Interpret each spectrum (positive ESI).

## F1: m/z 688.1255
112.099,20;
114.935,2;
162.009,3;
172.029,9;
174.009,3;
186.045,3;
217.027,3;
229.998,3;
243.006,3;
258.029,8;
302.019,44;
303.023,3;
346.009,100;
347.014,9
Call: Not annotated. RT = 22 s

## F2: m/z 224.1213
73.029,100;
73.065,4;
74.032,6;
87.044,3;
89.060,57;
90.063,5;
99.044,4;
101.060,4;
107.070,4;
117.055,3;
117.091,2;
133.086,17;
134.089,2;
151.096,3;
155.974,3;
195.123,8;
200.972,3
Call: Likely formula C9H18O6 ([M+H]+, ion C9H19O6+). What was isolated is the M+1 isotope of that ion. RT = 71 s

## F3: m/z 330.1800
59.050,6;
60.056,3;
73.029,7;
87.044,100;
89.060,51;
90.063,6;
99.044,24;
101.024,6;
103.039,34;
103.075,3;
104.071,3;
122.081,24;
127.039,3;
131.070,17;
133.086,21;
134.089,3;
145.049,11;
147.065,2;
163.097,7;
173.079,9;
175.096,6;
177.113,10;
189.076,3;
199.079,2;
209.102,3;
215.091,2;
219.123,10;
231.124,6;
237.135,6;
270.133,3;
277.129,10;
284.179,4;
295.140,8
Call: Fragments with one fitting formula: 131.070 C6H11O3+, 122.081 C4H12NO3+, 103.039 C4H7O3+, 101.024 C4H5O3+, 99.044 C5H7O2+, 89.060 C4H9O2+, 87.044 C4H7O2+, 73.029 C3H5O2+, 59.050 C3H7O+. Commonly read as 89.060 (polyethylene glycol unit), though other structures fit. RT = 74 s

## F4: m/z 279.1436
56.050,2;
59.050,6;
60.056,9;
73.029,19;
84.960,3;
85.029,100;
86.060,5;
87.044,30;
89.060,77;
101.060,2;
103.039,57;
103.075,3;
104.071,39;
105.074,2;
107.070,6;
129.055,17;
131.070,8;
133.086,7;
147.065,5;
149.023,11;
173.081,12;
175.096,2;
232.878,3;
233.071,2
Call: Likely formula C12H22O7 ([M+H]+, ion C12H23O7+). RT = 89 s.
Annotated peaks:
173.081 C8H13O4+
149.023 C8H5O3+
147.065 C6H11O4+
131.070 C6H11O3+
129.055 C6H9O3+
107.070 C4H11O3+
103.039 C4H7O3+
89.060 C4H9O2+
87.044 C4H7O2+
85.029 C4H5O2+
73.029 C3H5O2+
59.050 C3H7O+
Structure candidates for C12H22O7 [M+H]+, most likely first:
OCCOCCOC=COC=COCCOCCO, p=0.11
none of these, p=0.89

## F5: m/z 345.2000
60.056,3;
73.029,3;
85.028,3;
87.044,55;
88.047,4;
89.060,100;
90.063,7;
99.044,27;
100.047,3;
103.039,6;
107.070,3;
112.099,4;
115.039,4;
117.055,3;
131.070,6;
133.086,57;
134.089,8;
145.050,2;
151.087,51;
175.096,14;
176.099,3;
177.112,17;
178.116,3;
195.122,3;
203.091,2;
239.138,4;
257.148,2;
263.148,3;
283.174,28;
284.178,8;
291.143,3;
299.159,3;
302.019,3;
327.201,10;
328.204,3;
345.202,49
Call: Fragments with one fitting formula: 151.087 C8H11N2O+, 131.070 C6H11O3+, 103.039 C4H7O3+, 99.044 C5H7O2+, 89.060 C4H9O2+, 87.044 C4H7O2+. Commonly read as 89.060 (polyethylene glycol unit), though other structures fit. RT = 91 s

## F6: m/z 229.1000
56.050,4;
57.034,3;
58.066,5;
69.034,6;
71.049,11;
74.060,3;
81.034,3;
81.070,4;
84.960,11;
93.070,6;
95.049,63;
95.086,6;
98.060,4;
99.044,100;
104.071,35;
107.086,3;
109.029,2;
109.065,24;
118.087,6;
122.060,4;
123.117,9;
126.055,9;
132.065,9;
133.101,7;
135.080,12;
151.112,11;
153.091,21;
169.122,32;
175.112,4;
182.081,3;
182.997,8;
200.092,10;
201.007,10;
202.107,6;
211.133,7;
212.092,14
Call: Fragments with one fitting formula: 169.122 C10H17O2+, 151.112 C10H15O+, 135.080 C9H11O+, 126.055 C6H8NO2+, 123.117 C9H15+, 118.087 C5H12NO2+, 109.065 C7H9O+, 104.071 C4H10NO2+, 99.044 C5H7O2+, 95.086 C7H11+, 95.049 C6H7O+, 93.070 C7H9+, 71.049 C4H7O+, 69.034 C4H5O+. Candidate ion formulas, none certain: C10H17N2O2S+ (73% of fragment height). RT = 105 s

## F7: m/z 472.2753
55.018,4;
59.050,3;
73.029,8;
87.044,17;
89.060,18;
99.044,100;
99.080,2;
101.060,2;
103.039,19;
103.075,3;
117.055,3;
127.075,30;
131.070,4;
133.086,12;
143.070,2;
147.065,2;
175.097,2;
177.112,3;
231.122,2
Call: Tentative composition C20H42NO11+. RT = 143 s.
Annotated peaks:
131.070 C6H11O3+
127.075 C7H11O2+
103.039 C4H7O3+
99.044 C5H7O2+
89.060 C4H9O2+
87.044 C4H7O2+
73.029 C3H5O2+
Structure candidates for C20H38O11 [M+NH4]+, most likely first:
Methyl cellulose, COCC1OC(OC2C(COC)OC(OC)C(OC)C2OC)C(OC)C(OC)C1OC, p=0.14
COCC1OC(OC2(COC)OC(COC)C(OC)C2OC)C(OC)C(OC)C1OC, p=0.07
COCC(=O)C(OC)C(OC)C(COC)OC1OC(COC)C(OC)C(OC)C1OC, p=0.06
CCCCCCCCOC1OC(CO)C(OC2OC(CO)C(O)C(O)C2O)C(O)C1O, p=0.05
COC(=O)CCOCCOCCOCCOCCOCCOCCOCCC(=O)OC, p=0.05
none of these, p=0.63

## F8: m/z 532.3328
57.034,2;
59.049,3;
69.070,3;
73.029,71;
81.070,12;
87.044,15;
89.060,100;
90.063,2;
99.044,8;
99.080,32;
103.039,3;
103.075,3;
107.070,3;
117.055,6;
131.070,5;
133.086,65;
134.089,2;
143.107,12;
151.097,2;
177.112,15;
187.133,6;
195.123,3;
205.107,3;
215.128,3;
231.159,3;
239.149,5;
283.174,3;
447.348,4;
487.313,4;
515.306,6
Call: Tentative composition C23H50NO12+. RT = 154 s.
Annotated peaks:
515.306 C23H47O12+ loss of NH3
487.313 C22H47O11+ loss of CH3NO
239.149 C10H23O6+
187.133 C10H19O3+
177.112 C8H17O4+
143.107 C8H15O2+
131.070 C6H11O3+
117.055 C5H9O3+
99.080 C6H11O+
99.044 C5H7O2+
89.060 C4H9O2+
87.044 C4H7O2+
81.070 C6H9+
73.029 C3H5O2+
Structure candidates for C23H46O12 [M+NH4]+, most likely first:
CCOC(=O)CCOCCOCCOCCOCCOCCOCCOCCOCCOCCO, p=0.18
OCCOCCOCCOCCOCCOCCOCCOCCOCCOCCOCC1CO1, p=0.17
O=CCCOCCOCCOCCOCCOCCOCCOCCOCCOCCOCCO (in silico), p=0.04
none of these, p=0.61

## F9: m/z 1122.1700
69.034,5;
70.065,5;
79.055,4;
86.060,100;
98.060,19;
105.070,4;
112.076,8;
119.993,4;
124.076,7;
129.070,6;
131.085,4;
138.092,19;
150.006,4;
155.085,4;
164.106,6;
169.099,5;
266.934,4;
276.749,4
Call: Fragments with one fitting formula: 138.092 C8H12NO+, 129.070 C10H9+, 124.076 C7H10NO+, 112.076 C6H10NO+, 98.060 C5H8NO+, 86.060 C4H8NO+, 70.065 C4H8N+. RT = 197 s

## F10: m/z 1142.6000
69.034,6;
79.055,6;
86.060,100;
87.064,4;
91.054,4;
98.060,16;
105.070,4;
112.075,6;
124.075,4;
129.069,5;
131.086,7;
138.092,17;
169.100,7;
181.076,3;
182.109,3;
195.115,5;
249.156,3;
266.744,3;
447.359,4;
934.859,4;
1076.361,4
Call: Fragments with one fitting formula: 138.092 C8H12NO+, 131.086 C10H11+, 98.060 C5H8NO+, 86.060 C4H8NO+, 79.055 C6H7+, 69.034 C4H5O+. RT = 198 s

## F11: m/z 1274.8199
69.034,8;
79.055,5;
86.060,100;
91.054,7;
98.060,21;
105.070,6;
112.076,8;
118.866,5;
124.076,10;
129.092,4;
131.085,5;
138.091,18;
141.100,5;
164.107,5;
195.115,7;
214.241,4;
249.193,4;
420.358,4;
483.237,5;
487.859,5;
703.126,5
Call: Fragments with one fitting formula: 124.076 C7H10NO+, 112.076 C6H10NO+, 105.070 C8H9+, 98.060 C5H8NO+, 91.054 C7H7+, 86.060 C4H8NO+, 79.055 C6H7+, 69.034 C4H5O+. RT = 208 s

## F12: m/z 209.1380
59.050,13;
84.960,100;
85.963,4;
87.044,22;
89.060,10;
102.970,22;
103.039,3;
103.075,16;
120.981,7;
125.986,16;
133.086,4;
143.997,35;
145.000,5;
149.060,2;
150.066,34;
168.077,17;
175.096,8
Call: Ion formula C9H21O5+; adduct and structure open. Some main peaks are unassigned, so the spectrum may be mixed. RT = 214 s

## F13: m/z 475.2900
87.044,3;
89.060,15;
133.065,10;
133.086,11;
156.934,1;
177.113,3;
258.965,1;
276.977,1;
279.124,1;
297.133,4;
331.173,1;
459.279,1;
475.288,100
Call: Tentative composition C24H43O9+. This ion alone may not settle the call. RT = 220 s.
Annotated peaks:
475.288 precursor
177.113 C8H17O4+
133.065 C9H9O+
89.060 C4H9O2+
87.044 C4H7O2+

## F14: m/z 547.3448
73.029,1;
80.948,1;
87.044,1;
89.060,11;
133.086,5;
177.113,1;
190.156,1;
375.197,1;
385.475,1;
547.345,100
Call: Fragments with one fitting formula: 89.060 C4H9O2+, 87.044 C4H7O2+, 73.029 C3H5O2+. Commonly read as 89.060 (polyethylene glycol unit), though other structures fit. Candidate ion formulas, none certain: C26H52NaO10+ (85% of fragment height). RT = 250 s

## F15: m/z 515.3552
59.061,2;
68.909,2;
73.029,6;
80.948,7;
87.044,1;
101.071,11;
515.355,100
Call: Fragments with one fitting formula: 101.071 C4H9N2O+, 87.044 C4H7O2+, 73.029 C3H5O2+, 59.061 C2H7N2+. RT = 311 s

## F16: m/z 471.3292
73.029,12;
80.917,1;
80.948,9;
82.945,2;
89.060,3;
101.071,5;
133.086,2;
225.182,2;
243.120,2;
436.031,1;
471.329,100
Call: Fragments with one fitting formula: 101.071 C4H9N2O+, 89.060 C4H9O2+, 73.029 C3H5O2+. Commonly read as 89.060 (polyethylene glycol unit), though other structures fit. RT = 312 s

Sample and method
Source given for the study: environmental samples
Acquired on: Q Exactive
Preparation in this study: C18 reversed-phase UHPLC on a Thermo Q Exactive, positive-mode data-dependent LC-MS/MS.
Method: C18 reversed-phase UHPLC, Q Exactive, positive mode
Project: EMP 500 Metabolomics
